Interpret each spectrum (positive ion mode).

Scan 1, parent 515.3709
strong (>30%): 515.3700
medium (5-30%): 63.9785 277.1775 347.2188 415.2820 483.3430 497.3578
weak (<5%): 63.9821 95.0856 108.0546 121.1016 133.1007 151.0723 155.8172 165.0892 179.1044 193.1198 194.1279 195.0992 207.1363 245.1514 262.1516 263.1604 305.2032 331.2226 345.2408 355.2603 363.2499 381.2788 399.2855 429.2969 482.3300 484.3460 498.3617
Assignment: Fragments with one fitting formula: 95.0856 C7H11+. RT 6.4 min.

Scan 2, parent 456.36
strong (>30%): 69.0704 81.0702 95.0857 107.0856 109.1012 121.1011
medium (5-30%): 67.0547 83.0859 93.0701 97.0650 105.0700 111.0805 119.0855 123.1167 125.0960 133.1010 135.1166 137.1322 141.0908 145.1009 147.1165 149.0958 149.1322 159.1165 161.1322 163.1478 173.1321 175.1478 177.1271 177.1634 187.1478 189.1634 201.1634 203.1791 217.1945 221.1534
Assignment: Fragments with one fitting formula: 173.1321 C13H17+, 163.1478 C12H19+, 161.1322 C12H17+, 159.1165 C12H15+, 149.1322 C11H17+, 145.1009 C11H13+, 137.1322 C10H17+, 123.1167 C9H15+, 119.0855 C9H11+, 111.0805 C7H11O+, 109.1012 C8H13+, 107.0856 C8H11+, 105.0700 C8H9+, 97.0650 C6H9O+, 95.0857 C7H11+, 93.0701 C7H9+, 83.0859 C6H11+, 81.0702 C6H9+, 69.0704 C5H9+, 67.0547 C5H7+. RT 6.4 min.

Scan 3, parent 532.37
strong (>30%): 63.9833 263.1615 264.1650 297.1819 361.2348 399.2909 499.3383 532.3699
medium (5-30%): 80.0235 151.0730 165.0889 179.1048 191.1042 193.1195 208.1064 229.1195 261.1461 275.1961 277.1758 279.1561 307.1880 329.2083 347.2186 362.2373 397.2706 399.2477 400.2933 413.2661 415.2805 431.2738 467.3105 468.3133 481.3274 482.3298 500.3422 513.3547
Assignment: Ion formula probably C30H52NaO6+. The selected precursor is its M+1 isotope peak. RT 6.4 min.

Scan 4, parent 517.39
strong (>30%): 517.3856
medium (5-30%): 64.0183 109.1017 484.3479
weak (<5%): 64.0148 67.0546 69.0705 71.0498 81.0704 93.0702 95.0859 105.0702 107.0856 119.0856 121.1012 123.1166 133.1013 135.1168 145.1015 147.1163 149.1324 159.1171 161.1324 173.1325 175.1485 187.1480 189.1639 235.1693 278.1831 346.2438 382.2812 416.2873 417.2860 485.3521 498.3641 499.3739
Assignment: Fragments with one fitting formula: 173.1325 C13H17+, 161.1324 C12H17+, 159.1171 C12H15+, 149.1324 C11H17+, 145.1015 C11H13+, 123.1166 C9H15+, 119.0856 C9H11+, 109.1017 C8H13+, 107.0856 C8H11+, 105.0702 C8H9+, 95.0859 C7H11+, 93.0702 C7H9+, 81.0704 C6H9+, 71.0498 C4H7O+, 69.0705 C5H9+, 67.0546 C5H7+, 64.0183 C4H2N+. RT 6.4 min.

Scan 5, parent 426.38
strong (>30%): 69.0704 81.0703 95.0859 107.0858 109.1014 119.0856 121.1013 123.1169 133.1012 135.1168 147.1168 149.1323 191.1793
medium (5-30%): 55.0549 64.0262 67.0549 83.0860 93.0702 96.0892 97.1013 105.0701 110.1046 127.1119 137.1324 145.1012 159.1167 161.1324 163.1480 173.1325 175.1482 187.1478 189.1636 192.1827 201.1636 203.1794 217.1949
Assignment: Ion formula C30H49O+; adduct and structure open. The selected precursor is its M+1 isotope peak. RT 6.4 min.

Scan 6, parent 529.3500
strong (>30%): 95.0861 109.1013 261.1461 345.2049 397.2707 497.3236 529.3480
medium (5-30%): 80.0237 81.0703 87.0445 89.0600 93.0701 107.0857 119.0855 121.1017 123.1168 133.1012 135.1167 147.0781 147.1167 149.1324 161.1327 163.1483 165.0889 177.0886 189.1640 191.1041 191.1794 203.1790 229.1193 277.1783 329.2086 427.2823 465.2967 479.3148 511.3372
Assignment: Fragments with one fitting formula: 163.1483 C12H19+, 161.1327 C12H17+, 149.1324 C11H17+, 123.1168 C9H15+, 119.0855 C9H11+, 109.1013 C8H13+, 107.0857 C8H11+, 95.0861 C7H11+, 93.0701 C7H9+, 89.0600 C4H9O2+, 87.0445 C4H7O2+, 81.0703 C6H9+, 80.0237 C3H2N3+. Possible markers: 89.0600 (polyethylene glycol unit). RT 6.5 min.

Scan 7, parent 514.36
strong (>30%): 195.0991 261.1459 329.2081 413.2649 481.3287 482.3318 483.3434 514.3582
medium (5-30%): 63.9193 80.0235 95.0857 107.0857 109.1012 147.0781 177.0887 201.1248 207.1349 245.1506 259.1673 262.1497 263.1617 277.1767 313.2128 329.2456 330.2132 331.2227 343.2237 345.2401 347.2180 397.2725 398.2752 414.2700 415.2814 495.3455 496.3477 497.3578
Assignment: Fragments with one fitting formula: 109.1012 C8H13+, 107.0857 C8H11+, 95.0857 C7H11+. RT 6.5 min.

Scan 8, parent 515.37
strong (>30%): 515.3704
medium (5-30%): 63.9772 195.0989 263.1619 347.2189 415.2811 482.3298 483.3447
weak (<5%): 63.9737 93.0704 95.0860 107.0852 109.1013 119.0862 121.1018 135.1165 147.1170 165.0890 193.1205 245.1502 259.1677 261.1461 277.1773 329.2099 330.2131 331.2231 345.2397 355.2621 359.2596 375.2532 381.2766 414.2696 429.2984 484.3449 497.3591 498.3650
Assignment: Fragments with one fitting formula: 119.0862 C9H11+, 109.1013 C8H13+, 107.0852 C8H11+, 95.0860 C7H11+, 93.0704 C7H9+. RT 6.5 min.

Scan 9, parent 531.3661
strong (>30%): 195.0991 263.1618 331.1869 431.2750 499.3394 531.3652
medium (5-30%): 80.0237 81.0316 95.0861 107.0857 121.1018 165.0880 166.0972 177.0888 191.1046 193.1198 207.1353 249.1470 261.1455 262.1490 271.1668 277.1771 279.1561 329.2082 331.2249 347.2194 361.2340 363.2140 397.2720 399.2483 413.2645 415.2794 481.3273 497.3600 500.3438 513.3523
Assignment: Fragments with one fitting formula: 166.0972 C8H12N3O+, 107.0857 C8H11+, 95.0861 C7H11+, 80.0237 C3H2N3+. RT 6.5 min.

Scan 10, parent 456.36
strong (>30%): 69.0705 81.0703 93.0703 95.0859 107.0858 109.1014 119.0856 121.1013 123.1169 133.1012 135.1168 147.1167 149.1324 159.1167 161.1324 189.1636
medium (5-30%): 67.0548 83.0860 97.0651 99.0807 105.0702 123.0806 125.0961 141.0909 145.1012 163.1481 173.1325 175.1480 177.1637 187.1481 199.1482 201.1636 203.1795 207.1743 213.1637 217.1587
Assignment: Fragments with one fitting formula: 173.1325 C13H17+, 163.1481 C12H19+, 161.1324 C12H17+, 159.1167 C12H15+, 149.1324 C11H17+, 145.1012 C11H13+, 123.1169 C9H15+, 123.0806 C8H11O+, 119.0856 C9H11+, 109.1014 C8H13+, 107.0858 C8H11+, 105.0702 C8H9+, 99.0807 C6H11O+, 97.0651 C6H9O+, 95.0859 C7H11+, 93.0703 C7H9+, 83.0860 C6H11+, 81.0703 C6H9+, 69.0705 C5H9+, 67.0548 C5H7+. RT 6.5 min.

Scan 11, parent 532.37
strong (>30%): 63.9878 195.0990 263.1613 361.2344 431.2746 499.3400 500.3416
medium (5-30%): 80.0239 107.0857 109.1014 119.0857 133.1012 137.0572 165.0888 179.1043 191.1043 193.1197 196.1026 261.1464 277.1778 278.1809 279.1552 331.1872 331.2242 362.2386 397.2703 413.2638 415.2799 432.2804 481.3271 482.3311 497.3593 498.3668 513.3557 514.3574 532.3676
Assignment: Ion formula probably C30H52NaO6+. The selected precursor is its M+1 isotope peak. RT 6.5 min.

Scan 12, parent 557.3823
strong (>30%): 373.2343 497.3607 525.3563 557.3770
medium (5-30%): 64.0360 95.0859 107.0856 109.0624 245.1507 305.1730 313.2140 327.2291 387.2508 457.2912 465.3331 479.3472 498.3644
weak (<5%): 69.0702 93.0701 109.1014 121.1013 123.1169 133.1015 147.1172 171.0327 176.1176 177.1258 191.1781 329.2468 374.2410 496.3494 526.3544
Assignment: Fragments with one fitting formula: 107.0856 C8H11+, 95.0859 C7H11+. RT 6.5 min.

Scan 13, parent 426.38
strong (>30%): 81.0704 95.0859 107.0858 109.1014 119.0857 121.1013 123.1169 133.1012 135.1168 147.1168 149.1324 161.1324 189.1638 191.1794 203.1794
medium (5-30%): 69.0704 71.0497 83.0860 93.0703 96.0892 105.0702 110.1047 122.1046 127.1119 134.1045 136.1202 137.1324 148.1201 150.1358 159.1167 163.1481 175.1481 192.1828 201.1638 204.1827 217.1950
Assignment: Ion formula probably C30H49O+. The selected precursor is its M+1 isotope peak. RT 6.5 min.

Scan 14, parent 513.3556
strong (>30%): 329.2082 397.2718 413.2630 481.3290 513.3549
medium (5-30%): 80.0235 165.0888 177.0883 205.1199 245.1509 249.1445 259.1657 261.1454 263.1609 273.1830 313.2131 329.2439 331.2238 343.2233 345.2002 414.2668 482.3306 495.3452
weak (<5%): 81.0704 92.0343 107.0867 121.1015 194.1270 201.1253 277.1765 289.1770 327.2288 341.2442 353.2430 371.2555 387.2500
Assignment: Unknown. RT 6.5 min.

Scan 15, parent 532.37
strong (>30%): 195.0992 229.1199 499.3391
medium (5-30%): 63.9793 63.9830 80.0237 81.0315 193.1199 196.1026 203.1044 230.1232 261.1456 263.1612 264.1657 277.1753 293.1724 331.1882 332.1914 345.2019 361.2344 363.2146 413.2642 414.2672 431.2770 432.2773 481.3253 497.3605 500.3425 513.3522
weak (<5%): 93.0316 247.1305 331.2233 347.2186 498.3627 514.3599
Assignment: Ion formula probably C30H52NaO6+. The selected precursor is its M+1 isotope peak. RT 6.5 min.

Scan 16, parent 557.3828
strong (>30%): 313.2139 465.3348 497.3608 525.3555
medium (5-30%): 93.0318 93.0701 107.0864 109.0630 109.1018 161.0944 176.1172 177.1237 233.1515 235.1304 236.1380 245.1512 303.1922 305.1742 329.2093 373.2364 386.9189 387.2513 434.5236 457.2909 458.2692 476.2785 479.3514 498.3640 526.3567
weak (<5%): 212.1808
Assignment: Fragments with one fitting formula: 109.1018 C8H13+, 107.0864 C8H11+, 93.0701 C7H9+. RT 6.6 min.

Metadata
Sample origin: Euphorbiaceae
Acquired on: Q-Exactive Plus
Study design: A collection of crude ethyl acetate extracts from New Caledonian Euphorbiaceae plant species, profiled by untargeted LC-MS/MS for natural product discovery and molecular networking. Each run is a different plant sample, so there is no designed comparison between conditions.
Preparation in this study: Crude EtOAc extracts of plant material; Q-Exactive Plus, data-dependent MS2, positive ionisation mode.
Setting: New Caledonia
Method: Q-Exactive Plus, ddMS2, positive mode
Material: plant crude extract
Extract: ethyl acetate
Title: New Caledonian Euphorbiaceae part1
